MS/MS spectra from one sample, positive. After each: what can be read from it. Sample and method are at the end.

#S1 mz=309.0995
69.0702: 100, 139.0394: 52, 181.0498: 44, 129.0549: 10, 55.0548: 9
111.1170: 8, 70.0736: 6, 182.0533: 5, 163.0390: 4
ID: Small ions: 139.0394 C7H7O3+, 129.0549 C6H9O3+, 111.1170 C8H15+, 69.0702 C5H9+, 55.0548 C4H7+. tR 2.4 min.

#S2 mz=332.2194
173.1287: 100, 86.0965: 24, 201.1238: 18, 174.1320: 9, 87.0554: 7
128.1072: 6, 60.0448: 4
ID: Peaks explained: 173.1287 C8H17N2O2+, 86.0965 C5H12N+. Tentatively Ser-Ile-Leu, CCC(C)C(NC(=O)C(N)CO)C(=O)NC(CC(C)C)C(=O)O or a related isomer (C15H29N3O5, [M+H]+). Class: Carboxylic acids and derivatives. tR 2.5 min.
Possible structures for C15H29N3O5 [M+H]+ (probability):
- Ser-Ile-Ile, CCC(C)C(NC(=O)C(NC(=O)C(N)CO)C(C)CC)C(=O)O (0.16)
- Ser-Ile-Leu, CCC(C)C(NC(=O)C(N)CO)C(=O)NC(CC(C)C)C(=O)O (0.10)
- Ser-Leu-Leu, CC(C)CC(NC(=O)C(CC(C)C)NC(=O)C(N)CO)C(=O)O (0.04)
- Ser-Leu-Ile, CCC(C)C(NC(=O)C(CC(C)C)NC(=O)C(N)CO)C(=O)O (0.04)
- not listed (0.66)

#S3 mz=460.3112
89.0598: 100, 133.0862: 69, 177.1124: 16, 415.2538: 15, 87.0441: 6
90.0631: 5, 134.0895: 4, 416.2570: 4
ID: [M+NH4]+ of C20H42O10; best candidate, uncertain: PEG-10EO, CCOCCOCCOCCOCCOCCOCCOCCOCCOCCO. Class: Organooxygen compounds. tR 2.5 min.
Possible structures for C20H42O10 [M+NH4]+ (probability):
- PEG-10EO, CCOCCOCCOCCOCCOCCOCCOCCOCCOCCO (0.55)
- not listed (0.45)

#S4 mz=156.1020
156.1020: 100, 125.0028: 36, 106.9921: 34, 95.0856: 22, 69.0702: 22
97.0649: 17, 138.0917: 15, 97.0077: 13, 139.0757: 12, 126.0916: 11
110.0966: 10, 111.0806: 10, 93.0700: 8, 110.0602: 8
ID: Likely formula C8H13NO2 ([M+H]+, ion C8H14NO2+). tR 2.5 min.

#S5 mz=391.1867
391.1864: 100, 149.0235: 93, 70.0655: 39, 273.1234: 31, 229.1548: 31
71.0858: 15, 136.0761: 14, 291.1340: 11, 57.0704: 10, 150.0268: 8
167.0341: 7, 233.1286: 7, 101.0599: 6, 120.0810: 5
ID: Formula candidates: C20H27N2O6+ (score 0.73, explains 93%). If right, neutral C20H26N2O6, [M+H]+. Under C20H27N2O6+: peaks explained: 273.1234 C15H17N2O3+, 229.1548 C11H21N2O3+, 149.0235 C8H5O3+, 70.0655 C4H8N+. tR 2.5 min.

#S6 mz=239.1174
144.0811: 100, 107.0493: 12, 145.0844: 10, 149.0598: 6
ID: Tentative composition C15H15N2O+. tR 2.5 min.
Possible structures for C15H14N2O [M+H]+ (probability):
- O=c1ccccn1CCc1c[nH]c2ccccc12 (in silico) (0.11)
- 1-[2-(1H-indol-3-yl)ethyl]pyrrole-2-carbaldehyde, O=Cc1cccn1CCc1c[nH]c2ccccc12 (0.05)
- not listed (0.84)

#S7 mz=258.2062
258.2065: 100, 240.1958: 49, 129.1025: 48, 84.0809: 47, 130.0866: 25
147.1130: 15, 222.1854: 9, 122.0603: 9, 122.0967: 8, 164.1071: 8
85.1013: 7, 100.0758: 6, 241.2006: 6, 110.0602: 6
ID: Tentative composition C14H28NO3+. tR 2.5 min.

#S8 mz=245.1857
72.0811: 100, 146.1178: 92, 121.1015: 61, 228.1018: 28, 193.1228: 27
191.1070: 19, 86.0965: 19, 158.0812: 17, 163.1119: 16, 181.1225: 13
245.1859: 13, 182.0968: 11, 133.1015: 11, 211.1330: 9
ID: Likely formula C12H24N2O3 ([M+H]+, ion C12H25N2O3+). Class: Carboxylic acids and derivatives. A better scan would help confirm this. tR 2.6 min.
Possible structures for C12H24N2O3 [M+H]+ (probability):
- COC(=O)C(CC(C)C)NC(=O)C(N)C(C)C (0.14)
- not listed (0.86)

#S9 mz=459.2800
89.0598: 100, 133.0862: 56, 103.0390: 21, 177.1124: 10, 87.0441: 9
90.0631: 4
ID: [M+H]+ of C20H42O11, probably decaethylene glycol, OCCOCCOCCOCCOCCOCCOCCOCCOCCOCCO. Class: Organooxygen compounds. tR 2.6 min.
Possible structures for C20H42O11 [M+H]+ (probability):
- decaethylene glycol, OCCOCCOCCOCCOCCOCCOCCOCCOCCOCCO (0.90)
- not listed (0.10)

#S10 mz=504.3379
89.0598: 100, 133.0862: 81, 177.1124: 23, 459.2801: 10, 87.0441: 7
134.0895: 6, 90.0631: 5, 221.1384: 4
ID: Peaks explained: 177.1124 C8H17O4+, 133.0862 C6H13O3+, 89.0598 C4H9O2+. [M+NH4]+ of C22H46O11; best candidate, uncertain: CCOCCOCCOCCOCCOCCOCCOCCOCCOCCOCCO. Class: Organooxygen compounds. tR 2.6 min.
Possible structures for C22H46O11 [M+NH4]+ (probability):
- CCOCCOCCOCCOCCOCCOCCOCCOCCOCCOCCO (0.64)
- OCCOCCOCCOCCOCCCCOCCOCCOCCOCCOCCO (0.03)
- not listed (0.33)

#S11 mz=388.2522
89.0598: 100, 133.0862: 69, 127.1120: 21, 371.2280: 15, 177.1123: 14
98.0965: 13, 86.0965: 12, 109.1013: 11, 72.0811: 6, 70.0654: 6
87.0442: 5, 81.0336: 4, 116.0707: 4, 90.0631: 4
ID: Formula candidates: C20H38NO4S+ (score 0.45, explains 77%). Small ions: 133.0862 C6H13O3+, 127.1120 C8H15O+, 98.0965 C6H12N+, 89.0598 C4H9O2+, 86.0965 C5H12N+. Possible markers: 133.0862 (polyethylene glycol unit), 89.0598 (polyethylene glycol unit). tR 2.6 min.

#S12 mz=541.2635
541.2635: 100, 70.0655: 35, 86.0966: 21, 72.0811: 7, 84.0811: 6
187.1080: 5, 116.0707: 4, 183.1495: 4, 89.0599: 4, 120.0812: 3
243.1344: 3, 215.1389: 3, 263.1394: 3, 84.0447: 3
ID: Small ions: 116.0707 C5H10NO2+, 86.0966 C5H12N+, 84.0811 C5H10N+, 72.0811 C4H10N+, 70.0655 C4H8N+. Possible markers: 86.0966 (leucine or isoleucine immonium), 84.0811 (lysine or pipecolate immonium), 70.0655 (proline immonium). tR 2.7 min.

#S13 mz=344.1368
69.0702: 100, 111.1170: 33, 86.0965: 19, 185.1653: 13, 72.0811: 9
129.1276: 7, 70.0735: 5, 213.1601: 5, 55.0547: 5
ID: Formula candidates: C12H26NO8S+ (score 0.14, explains 72%). Small ions: 129.1276 C8H17O+, 111.1170 C8H15+, 86.0965 C5H12N+, 72.0811 C4H10N+, 69.0702 C5H9+. Possible markers: 86.0965 (leucine or isoleucine immonium). tR 2.7 min.

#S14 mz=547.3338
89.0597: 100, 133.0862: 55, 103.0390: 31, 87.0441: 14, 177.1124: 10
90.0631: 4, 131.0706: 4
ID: [M+H]+ of C24H50O13, probably dodecaethylene glycol, OCCOCCOCCOCCOCCOCCOCCOCCOCCOCCOCCOCCO. Class: Organooxygen compounds. tR 2.7 min.
Possible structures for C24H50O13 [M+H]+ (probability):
- dodecaethylene glycol, OCCOCCOCCOCCOCCOCCOCCOCCOCCOCCOCCOCCO (0.82)
- not listed (0.18)

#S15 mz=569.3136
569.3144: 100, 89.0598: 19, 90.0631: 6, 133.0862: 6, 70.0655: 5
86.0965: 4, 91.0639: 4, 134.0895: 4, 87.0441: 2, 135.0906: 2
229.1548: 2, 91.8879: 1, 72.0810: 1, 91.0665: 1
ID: Small ions: 133.0862 C6H13O3+, 89.0598 C4H9O2+, 87.0441 C4H7O2+, 86.0965 C5H12N+, 70.0655 C4H8N+. Possible markers: 133.0862 (polyethylene glycol unit), 89.0598 (polyethylene glycol unit), 86.0965 (leucine or isoleucine immonium). tR 2.7 min.
